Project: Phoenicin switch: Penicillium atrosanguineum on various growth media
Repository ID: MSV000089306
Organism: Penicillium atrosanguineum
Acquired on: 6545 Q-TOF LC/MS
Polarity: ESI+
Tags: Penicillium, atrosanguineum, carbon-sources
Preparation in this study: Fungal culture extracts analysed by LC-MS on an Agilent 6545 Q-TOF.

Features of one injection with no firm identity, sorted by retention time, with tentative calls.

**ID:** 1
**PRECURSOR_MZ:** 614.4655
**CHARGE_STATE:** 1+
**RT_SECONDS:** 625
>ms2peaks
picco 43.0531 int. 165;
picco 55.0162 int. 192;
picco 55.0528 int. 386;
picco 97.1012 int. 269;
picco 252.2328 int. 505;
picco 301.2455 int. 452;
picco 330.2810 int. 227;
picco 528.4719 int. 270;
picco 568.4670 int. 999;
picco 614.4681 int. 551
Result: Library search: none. No confident formula. By mass alone: 97.1012 C7H13+, 43.0531 C3H7+.

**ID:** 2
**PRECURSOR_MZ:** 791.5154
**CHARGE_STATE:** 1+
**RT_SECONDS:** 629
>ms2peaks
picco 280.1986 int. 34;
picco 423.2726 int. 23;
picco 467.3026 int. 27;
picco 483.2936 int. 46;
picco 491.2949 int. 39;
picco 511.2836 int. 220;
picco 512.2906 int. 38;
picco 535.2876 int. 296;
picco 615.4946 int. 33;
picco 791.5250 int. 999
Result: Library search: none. No confident formula.

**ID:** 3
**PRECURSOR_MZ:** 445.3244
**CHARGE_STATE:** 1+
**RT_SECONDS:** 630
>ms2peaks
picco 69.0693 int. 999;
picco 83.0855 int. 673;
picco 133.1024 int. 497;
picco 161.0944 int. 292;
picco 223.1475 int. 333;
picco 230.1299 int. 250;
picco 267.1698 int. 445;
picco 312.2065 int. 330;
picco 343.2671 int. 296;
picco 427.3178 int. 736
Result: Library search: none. No confident formula. By mass alone: 83.0855 C6H11+, 69.0693 C5H9+.

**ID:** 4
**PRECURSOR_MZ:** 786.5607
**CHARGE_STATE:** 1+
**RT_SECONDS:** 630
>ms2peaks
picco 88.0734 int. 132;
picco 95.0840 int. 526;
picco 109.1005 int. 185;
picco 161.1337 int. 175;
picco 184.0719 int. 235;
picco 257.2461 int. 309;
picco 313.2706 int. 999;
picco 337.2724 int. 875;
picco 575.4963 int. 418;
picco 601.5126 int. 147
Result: Best ion formula, uncertain: C43H81NO9P+. Estimated probability 0.56.
Annotated peaks: 109.1005 = C8H13+ | 184.0719 = C5H15NO4P+ | 257.2461 = C16H33O2+ | 337.2724 = C21H37O3+

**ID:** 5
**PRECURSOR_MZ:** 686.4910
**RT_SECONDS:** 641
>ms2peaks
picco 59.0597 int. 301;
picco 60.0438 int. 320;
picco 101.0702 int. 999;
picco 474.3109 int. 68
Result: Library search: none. No confident formula. By mass alone: 101.0702 C4H9N2O+, 60.0438 C2H6NO+, 59.0597 C2H7N2+.

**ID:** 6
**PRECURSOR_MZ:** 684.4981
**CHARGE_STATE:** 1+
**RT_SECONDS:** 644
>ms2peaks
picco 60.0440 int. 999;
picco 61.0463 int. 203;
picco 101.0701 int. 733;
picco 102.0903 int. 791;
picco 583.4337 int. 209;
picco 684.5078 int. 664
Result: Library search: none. No confident formula. By mass alone: 101.0701 C4H9N2O+, 60.0440 C2H6NO+.

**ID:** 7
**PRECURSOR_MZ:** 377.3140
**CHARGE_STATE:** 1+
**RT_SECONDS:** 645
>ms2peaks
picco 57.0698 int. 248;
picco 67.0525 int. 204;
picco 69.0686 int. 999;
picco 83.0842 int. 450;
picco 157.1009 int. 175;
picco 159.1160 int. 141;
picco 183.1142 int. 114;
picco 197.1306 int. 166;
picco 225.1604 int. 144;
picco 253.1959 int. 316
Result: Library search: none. No confident formula. By mass alone: 159.1160 C12H15+, 157.1009 C12H13+, 57.0698 C4H9+.

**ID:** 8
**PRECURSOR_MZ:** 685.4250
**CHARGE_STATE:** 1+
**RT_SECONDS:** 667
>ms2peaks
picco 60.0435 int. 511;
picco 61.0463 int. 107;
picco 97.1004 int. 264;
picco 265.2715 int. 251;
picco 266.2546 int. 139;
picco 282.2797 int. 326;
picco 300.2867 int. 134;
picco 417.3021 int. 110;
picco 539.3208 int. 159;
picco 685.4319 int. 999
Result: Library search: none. No confident formula. By mass alone: 97.1004 C7H13+, 60.0435 C2H6NO+.

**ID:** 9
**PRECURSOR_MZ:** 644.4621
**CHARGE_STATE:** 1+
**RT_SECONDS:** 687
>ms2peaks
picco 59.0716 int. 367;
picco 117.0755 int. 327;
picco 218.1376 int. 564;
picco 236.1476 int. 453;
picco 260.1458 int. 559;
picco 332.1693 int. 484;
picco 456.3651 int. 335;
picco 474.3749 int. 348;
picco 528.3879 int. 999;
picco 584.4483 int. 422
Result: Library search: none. No confident formula.

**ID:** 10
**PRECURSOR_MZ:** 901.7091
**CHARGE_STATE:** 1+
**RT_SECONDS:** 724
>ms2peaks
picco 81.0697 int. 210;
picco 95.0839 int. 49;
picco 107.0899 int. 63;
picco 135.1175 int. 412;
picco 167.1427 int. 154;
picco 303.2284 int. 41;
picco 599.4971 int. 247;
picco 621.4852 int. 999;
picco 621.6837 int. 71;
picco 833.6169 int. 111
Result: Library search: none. No confident formula. By mass alone: 135.1175 C10H15+, 81.0697 C6H9+.

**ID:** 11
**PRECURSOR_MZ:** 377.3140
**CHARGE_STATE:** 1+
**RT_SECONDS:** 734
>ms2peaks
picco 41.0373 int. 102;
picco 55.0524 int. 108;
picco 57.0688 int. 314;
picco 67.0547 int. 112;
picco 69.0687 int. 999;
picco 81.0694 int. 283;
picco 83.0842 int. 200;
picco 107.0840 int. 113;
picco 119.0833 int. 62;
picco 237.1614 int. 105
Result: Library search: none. Ranked ion formulas (unconfirmed): C23H41N2O2+ (score 0.19, explains 56%). By mass alone: 81.0694 C6H9+, 69.0687 C5H9+, 67.0547 C5H7+, 57.0688 C4H9+.

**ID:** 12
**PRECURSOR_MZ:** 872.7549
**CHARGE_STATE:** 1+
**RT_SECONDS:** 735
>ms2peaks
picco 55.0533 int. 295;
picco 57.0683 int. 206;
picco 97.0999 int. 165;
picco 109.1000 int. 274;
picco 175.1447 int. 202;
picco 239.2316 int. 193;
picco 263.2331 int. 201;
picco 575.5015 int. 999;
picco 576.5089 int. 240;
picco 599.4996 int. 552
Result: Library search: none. No confident formula. By mass alone: 55.0533 C4H7+.

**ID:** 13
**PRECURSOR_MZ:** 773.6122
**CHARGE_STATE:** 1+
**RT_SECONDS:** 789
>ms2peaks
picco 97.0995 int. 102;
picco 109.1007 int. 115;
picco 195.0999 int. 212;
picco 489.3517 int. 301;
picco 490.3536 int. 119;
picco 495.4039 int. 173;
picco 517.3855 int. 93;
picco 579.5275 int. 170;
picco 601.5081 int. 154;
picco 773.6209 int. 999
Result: Best ion formula, uncertain: C43H86N2O7P+. This scan alone may not settle the call.

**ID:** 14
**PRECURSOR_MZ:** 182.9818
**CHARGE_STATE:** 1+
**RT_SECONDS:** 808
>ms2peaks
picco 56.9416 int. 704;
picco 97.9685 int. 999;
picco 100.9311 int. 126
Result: Likely inorganic or metal-containing ion. Estimated probability 0.80.

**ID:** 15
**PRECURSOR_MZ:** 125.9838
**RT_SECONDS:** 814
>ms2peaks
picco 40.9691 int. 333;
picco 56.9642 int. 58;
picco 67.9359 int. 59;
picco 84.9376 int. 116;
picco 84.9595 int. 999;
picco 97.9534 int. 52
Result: Likely inorganic or metal-containing ion. Estimated probability 0.80.
